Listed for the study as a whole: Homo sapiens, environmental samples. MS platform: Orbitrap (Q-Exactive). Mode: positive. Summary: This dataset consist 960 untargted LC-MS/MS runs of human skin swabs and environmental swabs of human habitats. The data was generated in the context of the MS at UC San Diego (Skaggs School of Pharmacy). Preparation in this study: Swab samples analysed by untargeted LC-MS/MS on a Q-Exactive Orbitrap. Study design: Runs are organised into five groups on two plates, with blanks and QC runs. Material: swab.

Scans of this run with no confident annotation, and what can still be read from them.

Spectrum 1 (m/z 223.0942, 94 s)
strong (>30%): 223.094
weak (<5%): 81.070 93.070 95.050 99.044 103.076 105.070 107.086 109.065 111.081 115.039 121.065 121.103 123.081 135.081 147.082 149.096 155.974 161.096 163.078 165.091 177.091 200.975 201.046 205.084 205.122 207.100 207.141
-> Likely formula C10H16O4 ([M+Na]+, ion C10H16NaO4+). (p = 0.84).
Fragment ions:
  81.070: C6H9+
  93.070: C7H9+
  95.050: C6H7O+
  99.044: C5H7O2+
  103.076: C5H11O2+
  105.070: C8H9+
  107.086: C8H11+
  109.065: C7H9O+
  111.081: C7H11O+
  115.039: C5H7O3+
  121.065: C8H9O+
  149.096: C10H13O+
  165.091: C10H13O2+
  205.084: C10H14NaO3+
  223.094: C10H16NaO4+ precursor

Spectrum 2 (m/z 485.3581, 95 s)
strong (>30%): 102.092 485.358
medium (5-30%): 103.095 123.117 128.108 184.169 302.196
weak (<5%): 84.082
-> [M+H]+ of C26H48N2O6, probably CC1(C)CC(OC(=O)CCC(=O)OC2CC(C)(C)N(CCO)C(C)(C)C2)CC(C)(C)N1CCO. (p = 0.72).
Candidates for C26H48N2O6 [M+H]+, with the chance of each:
  CC1(C)CC(OC(=O)CCC(=O)OC2CC(C)(C)N(CCO)C(C)(C)C2)CC(C)(C)N1CCO, p=0.72
  CCON1C(C)(C)CC(OC(=O)CCC(=O)OC2CC(C)(C)N(OCC)C(C)(C)C2)CC1(C)C, p=0.04
  none of these, p=0.24
Fragment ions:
  102.092: C5H12NO+
  123.117: C9H15+
  128.108: C7H14NO+
  184.169: C11H22NO+ (piece *C1CC(C)(C)N(CCO)C(C)(C)C1)
  302.196: C15H28NO5+ (piece *OC(=O)CCC(=O)OC1CC(C)(C)N(CCO)C(C)(C)C1)
  485.358: C26H49N2O6+ precursor

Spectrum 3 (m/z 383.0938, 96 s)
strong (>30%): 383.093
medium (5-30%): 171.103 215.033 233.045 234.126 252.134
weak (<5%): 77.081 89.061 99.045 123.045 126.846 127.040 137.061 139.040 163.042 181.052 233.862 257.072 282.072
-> Ion formula probably C15H20NaO10+. A better scan would help confirm this.

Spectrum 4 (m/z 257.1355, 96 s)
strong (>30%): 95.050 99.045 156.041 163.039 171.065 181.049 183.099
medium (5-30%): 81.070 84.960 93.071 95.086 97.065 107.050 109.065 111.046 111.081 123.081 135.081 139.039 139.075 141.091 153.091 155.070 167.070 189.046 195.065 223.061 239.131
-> Ion formula probably C11H22NaO5+. Another ion of the same compound would help confirm this.

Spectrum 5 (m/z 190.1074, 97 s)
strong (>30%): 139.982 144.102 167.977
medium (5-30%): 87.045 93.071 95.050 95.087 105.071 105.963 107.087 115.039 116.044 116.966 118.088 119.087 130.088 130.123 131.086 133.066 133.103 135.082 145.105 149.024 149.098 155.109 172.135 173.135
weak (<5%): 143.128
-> Composition C8H16NO4+; not identified further. Some main peaks are unassigned, so the spectrum may be mixed.

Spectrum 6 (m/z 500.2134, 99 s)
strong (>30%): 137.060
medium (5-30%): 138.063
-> Tentatively COc1cc(C(CO)C(O)c2ccc(OC3OC(CO)C(O)C(O)C3O)c(OC)c2)ccc1O or a related isomer (C23H30O11, [M+NH4]+). (p = 0.51).
Candidates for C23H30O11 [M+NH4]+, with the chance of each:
  Hovetrichoside A, COc1cc(C(CO)C(OC2OC(CO)C(O)C(O)C2O)c2ccc(O)c(OC)c2)ccc1O, p=0.12
  COc1cc(C(CO)C(O)c2ccc(OC3OC(CO)C(O)C(O)C3O)c(OC)c2)ccc1O, p=0.11
  none of these, p=0.77
Fragment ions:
  137.060: C8H9O2+

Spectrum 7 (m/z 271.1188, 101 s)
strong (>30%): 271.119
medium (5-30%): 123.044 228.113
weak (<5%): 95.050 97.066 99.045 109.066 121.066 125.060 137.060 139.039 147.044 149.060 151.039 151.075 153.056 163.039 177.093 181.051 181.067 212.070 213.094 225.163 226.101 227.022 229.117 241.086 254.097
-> Losses from the precursor: HNCO to 228.113. Candidate ion formulas, none certain: C14H15N4O2+ 0.73. The first would be C14H14N4O2 as [M+H]+. Under C14H15N4O2+: main product ions: 228.113 C13H14N3O+, 212.070 C13H10NO2+, 151.075 C9H11O2+, 149.060 C9H9O2+, 147.044 C9H7O2+, 137.060 C8H9O2+, 125.060 C7H9O2+, 123.044 C7H7O2+, 99.045 C5H7O2+, 95.050 C6H7O+. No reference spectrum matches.

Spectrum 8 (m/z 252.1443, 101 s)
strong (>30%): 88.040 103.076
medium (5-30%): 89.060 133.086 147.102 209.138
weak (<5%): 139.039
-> Tentatively 2-[2-[2-(2-methoxyethoxy)ethoxy]ethoxy]ethyl carbamate, COCCOCCOCCOCCOC(N)=O or a related isomer (C10H21NO6, [M+H]+). Class: Carboxylic acids and derivatives. (p = 0.51).
Candidates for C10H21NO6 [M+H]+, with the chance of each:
  2-[2-[2-(2-methoxyethoxy)ethoxy]ethoxy]ethyl carbamate, COCCOCCOCCOCCOC(N)=O, p=0.42
  none of these, p=0.58
Fragment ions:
  88.040: C3H6NO2+
  89.060: C4H9O2+
  103.076: C5H11O2+
  139.039: C7H7O3+
  147.102: C7H15O3+
  209.138: C9H21O5+

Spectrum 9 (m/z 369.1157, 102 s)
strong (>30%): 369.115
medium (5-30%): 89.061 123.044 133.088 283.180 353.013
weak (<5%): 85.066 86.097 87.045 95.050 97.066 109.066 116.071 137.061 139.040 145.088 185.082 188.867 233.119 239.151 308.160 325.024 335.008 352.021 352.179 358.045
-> Fragments with one fitting formula: 123.044 C7H7O2+, 116.071 C5H10NO2+, 86.097 C5H12N+, 85.066 C5H9O+. No formula scored well. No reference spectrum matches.

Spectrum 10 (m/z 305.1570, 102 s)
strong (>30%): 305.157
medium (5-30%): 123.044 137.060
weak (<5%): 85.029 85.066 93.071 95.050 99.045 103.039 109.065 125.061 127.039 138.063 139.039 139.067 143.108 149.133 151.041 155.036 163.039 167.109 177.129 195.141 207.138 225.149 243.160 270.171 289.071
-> [M+Na]+ of C12H26O7; best candidate, uncertain: Hexaethylene glycol, OCCOCCOCCOCCOCCOCCO. Another ion of the same compound would help confirm this. (p = 0.65).
Fragment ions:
  85.029: C4H5O2+
  95.050: C6H7O+
  99.045: C5H7O2+
  103.039: C4H7O3+
  109.065: C7H9O+
  123.044: C7H7O2+
  127.039: C6H7O3+
  137.060: C8H9O2+
  139.039: C7H7O3+
  149.133: C11H17+
  305.157: C12H26NaO7+ precursor

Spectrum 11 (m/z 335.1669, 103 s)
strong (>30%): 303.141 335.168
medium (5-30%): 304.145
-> Ion formula probably C13H28NaO8+. Another ion of the same compound would help confirm this. (p = 0.56).
Fragment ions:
  303.141: C12H24NaO7+
  335.168: C13H28NaO8+ precursor

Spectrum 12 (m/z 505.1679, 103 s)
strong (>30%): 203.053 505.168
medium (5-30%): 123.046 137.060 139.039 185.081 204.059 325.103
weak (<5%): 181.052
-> Tentatively Hovetrichoside A, COc1cc(C(CO)C(OC2OC(CO)C(O)C(O)C2O)c2ccc(O)c(OC)c2)ccc1O or a related isomer (C23H30O11, [M+Na]+). Class: Stilbenes. (p = 0.62).
Candidates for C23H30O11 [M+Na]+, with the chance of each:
  Hovetrichoside A, COc1cc(C(CO)C(OC2OC(CO)C(O)C(O)C2O)c2ccc(O)c(OC)c2)ccc1O, p=0.62
  none of these, p=0.38
Fragment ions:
  137.060: C8H9O2+
  139.039: C7H7O3+
  185.081: C9H13O4+
  203.053: C6H12NaO6+
  505.168: C23H30NaO11+ precursor

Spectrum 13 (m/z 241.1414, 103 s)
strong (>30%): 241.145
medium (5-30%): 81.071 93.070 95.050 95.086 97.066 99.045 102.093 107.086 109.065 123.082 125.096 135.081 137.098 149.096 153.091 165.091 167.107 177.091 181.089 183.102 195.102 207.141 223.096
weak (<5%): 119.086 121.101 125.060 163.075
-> No formula scored well. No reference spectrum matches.

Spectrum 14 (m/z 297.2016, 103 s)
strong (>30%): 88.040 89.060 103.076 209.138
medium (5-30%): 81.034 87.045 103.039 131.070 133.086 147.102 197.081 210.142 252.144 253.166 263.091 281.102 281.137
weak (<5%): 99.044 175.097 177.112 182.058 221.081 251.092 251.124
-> Ion formula probably C12H29N2O6+. (p = 0.65).
Fragment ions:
  81.034: C5H5O+
  87.045: C4H7O2+
  88.040: C3H6NO2+
  89.060: C4H9O2+
  99.044: C5H7O2+
  103.039: C4H7O3+
  103.076: C5H11O2+
  131.070: C6H11O3+
  147.102: C7H15O3+
  177.112: C8H17O4+
  209.138: C9H21O5+
  252.144: C10H22NO6+

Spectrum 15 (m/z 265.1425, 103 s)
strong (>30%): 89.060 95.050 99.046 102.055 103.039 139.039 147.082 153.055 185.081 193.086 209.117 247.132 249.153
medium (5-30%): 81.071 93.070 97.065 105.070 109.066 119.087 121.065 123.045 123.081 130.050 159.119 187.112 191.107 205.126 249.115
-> Losses from the precursor: H2O to 247.132. Fragments with one fitting formula: 123.045 C7H7O2+, 121.065 C8H9O+, 105.070 C8H9+, 103.039 C4H7O3+, 102.055 C4H8NO2+, 97.065 C6H9O+, 95.050 C6H7O+, 93.070 C7H9+, 89.060 C4H9O2+, 81.071 C6H9+. No formula scored well. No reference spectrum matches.

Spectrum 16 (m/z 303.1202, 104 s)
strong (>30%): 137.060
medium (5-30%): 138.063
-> No formula scored well. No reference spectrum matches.

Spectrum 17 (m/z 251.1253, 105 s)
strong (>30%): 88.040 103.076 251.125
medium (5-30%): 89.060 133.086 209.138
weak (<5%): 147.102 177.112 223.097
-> Likely formula C12H20O4 ([M+Na]+, ion C12H20NaO4+). A better scan would help confirm this. (p = 0.76).
Fragment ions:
  89.060: C4H9O2+
  103.076: C5H11O2+
  147.102: C7H15O3+
  177.112: C8H17O4+
  251.125: C12H20NaO4+ precursor

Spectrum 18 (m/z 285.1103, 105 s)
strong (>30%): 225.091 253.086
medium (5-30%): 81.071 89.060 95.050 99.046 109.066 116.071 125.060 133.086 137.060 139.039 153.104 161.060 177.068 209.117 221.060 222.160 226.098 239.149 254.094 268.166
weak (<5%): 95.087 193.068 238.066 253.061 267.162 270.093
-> Fragments with one fitting formula: 116.071 C5H10NO2+, 95.050 C6H7O+, 89.060 C4H9O2+, 81.071 C6H9+. No formula scored well. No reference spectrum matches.

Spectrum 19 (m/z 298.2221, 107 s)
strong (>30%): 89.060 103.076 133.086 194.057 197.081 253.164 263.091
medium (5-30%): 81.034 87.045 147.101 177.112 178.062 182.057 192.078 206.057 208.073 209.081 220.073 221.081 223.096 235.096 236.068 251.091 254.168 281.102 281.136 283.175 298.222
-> Likely formula C13H28O6 ([M+NH4]+, ion C13H32NO6+).
